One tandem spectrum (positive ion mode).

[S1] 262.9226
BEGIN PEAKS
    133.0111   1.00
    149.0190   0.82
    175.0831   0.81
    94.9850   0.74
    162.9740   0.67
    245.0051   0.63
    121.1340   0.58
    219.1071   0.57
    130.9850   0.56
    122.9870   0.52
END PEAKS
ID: No annotation. Retention 246 s.

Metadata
Species: Homo sapiens
Instrument: Orbitrap Eclipse
Study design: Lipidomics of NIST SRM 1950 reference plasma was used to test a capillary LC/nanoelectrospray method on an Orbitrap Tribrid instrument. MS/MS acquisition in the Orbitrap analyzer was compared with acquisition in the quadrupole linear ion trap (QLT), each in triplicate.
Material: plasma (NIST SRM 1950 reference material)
Method: MS/MS in quadrupole linear ion trap
Dataset: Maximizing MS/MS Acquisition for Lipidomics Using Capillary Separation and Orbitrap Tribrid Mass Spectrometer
